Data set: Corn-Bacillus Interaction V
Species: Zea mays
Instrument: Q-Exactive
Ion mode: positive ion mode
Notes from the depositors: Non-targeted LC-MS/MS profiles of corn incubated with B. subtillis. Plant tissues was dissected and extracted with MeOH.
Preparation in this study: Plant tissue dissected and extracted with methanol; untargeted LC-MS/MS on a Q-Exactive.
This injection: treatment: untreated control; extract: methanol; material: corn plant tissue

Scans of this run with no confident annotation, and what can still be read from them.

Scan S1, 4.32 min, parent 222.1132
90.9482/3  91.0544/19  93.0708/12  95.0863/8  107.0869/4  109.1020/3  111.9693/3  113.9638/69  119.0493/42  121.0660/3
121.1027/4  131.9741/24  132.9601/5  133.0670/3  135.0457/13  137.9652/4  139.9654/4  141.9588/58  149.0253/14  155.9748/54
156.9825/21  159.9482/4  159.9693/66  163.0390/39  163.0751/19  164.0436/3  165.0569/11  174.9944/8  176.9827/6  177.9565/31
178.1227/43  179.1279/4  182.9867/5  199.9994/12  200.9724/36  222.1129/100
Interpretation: Tentative composition C12H16NO3+. A better scan would help confirm this. Much of the strong signal is not assigned to this ion.

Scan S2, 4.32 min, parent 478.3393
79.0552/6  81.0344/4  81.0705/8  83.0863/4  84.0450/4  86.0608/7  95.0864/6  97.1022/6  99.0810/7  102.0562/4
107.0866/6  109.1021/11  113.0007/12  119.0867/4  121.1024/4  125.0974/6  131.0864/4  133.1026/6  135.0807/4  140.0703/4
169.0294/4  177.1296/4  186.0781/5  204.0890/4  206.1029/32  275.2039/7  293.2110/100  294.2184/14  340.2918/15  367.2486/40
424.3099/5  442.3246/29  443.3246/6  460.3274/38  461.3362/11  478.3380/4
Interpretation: Tentative composition C24H48NO8+. A better scan would help confirm this.

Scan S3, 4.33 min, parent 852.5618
75.9942/3  81.0702/23 [C6H9+]  83.0863/8 [C6H11+]  93.0706/3  95.0855/29 [C7H11+]  97.1014/4 [C7H13+]  109.1023/13 [C8H13+]  123.1182/6  147.0461/4  574.5024/4
575.5037/100 [C37H67O4+]  576.5104/45
Interpretation: Tentative composition C43H83NO13P+. A better scan would help confirm this.

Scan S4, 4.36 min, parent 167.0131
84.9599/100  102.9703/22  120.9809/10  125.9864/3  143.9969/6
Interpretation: Likely inorganic or metal-containing ion.

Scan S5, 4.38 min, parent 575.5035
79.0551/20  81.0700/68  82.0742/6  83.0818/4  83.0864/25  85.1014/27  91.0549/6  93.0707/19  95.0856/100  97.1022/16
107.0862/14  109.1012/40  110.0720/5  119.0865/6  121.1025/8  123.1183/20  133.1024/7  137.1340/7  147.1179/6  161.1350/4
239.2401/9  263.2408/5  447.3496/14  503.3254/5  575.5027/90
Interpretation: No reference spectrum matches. Candidate ion formulas, none certain: C37H67O4+, score 0.79. If right, neutral C37H66O4, [M+H]+. Under C37H67O4+: fragments: 447.3496 C28H47O4+, 147.1179 C11H15+, 133.1024 C10H13+, 119.0865 C9H11+, 109.1012 C8H13+, 107.0862 C8H11+, 97.1022 C7H13+, 95.0856 C7H11+, 93.0707 C7H9+, 91.0549 C7H7+, 85.1014 C6H13+, 83.0864 C6H11+, 81.0700 C6H9+, 79.0551 C6H7+.

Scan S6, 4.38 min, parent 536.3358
86.0974/17 [C5H12N+]  95.0861/4  104.1071/73 [C5H14NO+]  109.1020/3  125.0009/10 [C2H6O4P+]  144.0136/3  184.0734/100 [C5H15NO4P+]  185.0793/5  259.0578/3  280.2654/3
299.0629/4  365.8487/3  518.3310/4  520.3482/3
Interpretation: A weak lead: LPC 18:2;O, C26H50NO8P, [M+H]+.

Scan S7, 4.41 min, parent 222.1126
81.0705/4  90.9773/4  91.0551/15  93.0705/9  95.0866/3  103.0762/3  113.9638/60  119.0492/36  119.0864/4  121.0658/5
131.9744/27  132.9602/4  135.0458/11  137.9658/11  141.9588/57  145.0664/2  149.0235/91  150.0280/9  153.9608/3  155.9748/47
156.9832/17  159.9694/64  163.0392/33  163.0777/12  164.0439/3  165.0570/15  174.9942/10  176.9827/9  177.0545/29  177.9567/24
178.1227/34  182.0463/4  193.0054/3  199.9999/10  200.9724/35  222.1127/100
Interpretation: Ion formula C12H16NO3+; adduct and structure open. A better scan would help confirm this. Much of the strong signal is not assigned to this ion.

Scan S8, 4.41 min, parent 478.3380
80.0503/3 [C5H6N+]  81.0706/14 [C6H9+]  84.0453/6 [C4H6NO+]  85.0291/8 [C4H5O2+]  86.0610/20 [C4H8NO+]  95.0865/14 [C7H11+]  97.0291/7 [C5H5O2+]  97.9435/3  102.0553/30 [C4H8NO2+]  104.0717/15 [C4H10NO2+]
107.0863/5 [C8H11+]  109.1020/7 [C8H13+]  121.1027/5  124.0071/3  133.1027/5  140.0703/16 [C7H10NO2+]  144.0668/5  156.0668/4  188.0945/5  206.1028/39 [C8H16NO5+]
207.1070/4  224.1124/29 [C8H18NO6+]  280.2681/16  290.0753/3  294.2825/4  298.2783/20  316.2847/82 [C18H38NO3+]  317.2916/7  340.2923/14  358.3009/20
359.3055/5  442.3210/13  456.2202/4  460.3287/33 [C24H46NO7+]  461.3391/5  478.3387/100 [C24H48NO8+ precursor]
Interpretation: C24H48NO8+; most likely C24H47NO8 as [M+H]+. No structure assigned. A better scan would help confirm this.

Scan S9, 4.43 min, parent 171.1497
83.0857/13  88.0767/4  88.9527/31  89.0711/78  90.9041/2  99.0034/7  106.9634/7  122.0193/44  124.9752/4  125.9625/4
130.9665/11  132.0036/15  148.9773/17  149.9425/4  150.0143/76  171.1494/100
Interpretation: Tentative composition C9H19N2O+. This spectrum alone may not be enough to confirm it. Much of the strong signal is not assigned to this ion.

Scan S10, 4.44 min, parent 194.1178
95.0492/1  107.0492/4 [C7H7O+]  113.9638/12  122.0599/1  131.9743/8  135.0441/57 [C8H7O2+]  136.0476/5  140.0710/2  150.0551/21 [C8H8NO2+]  166.0507/1
178.0500/31  194.1177/100 [C11H16NO2+ precursor]
Interpretation: C11H16NO2+; most likely C11H15NO2 as [M+H]+. No structure assigned.

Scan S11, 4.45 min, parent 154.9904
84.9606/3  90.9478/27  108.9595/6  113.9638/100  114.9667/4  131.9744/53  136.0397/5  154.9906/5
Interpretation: Likely inorganic or metal-containing ion.

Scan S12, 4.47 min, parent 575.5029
79.0549/7 [C6H7+]  81.0701/73 [C6H9+]  82.0742/5  83.0857/34 [C6H11+]  85.1021/17 [C6H13+]  91.0548/4 [C7H7+]  93.0709/20 [C7H9+]  95.0856/84 [C7H11+]  96.0895/7  97.1023/19 [C7H13+]
101.9660/3  105.0707/6 [C8H9+]  107.0866/7 [C8H11+]  109.1013/46 [C8H13+]  119.0868/3  121.1027/15  123.1183/20  133.1025/6  135.1179/6 [C10H15+]  137.0972/4 [C9H13O+]
137.1335/4 [C10H17+]  149.1340/4  163.1495/5  177.0569/5  239.0596/3  239.2409/5  263.2403/7  291.7454/3  301.7696/4  447.3516/6
509.2333/5  575.5036/100 [C37H67O4+ precursor]
Interpretation: Tentative composition C37H67O4+. This spectrum alone may not be enough to confirm it.

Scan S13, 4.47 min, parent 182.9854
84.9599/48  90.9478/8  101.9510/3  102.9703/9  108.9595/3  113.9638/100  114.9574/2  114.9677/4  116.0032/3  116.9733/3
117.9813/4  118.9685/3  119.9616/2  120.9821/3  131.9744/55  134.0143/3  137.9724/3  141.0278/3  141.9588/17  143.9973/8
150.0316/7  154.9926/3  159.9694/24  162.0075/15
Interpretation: Likely inorganic or metal-containing ion.

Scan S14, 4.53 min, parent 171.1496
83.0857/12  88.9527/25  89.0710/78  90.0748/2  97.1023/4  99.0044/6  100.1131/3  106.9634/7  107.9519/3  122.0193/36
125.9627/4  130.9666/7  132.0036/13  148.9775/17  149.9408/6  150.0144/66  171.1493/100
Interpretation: Tentative composition C9H19N2O+. This spectrum alone may not be enough to confirm it.

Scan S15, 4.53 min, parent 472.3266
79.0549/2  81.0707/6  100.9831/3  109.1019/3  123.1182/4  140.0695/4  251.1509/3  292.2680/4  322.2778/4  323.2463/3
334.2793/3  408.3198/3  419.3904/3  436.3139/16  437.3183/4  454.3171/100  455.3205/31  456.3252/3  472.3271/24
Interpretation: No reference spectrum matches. Formula: undetermined. Losses from the precursor: H2O to 454.3171. Low-mass fragments fit 81.0707 C6H9+.

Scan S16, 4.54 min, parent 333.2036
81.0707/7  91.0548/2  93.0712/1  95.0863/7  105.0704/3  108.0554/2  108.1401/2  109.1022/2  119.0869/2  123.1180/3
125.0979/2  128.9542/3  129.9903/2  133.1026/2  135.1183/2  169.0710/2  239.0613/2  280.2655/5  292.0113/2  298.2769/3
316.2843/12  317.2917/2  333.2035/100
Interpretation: Tentative composition C20H29O4+. A better scan would help confirm this.
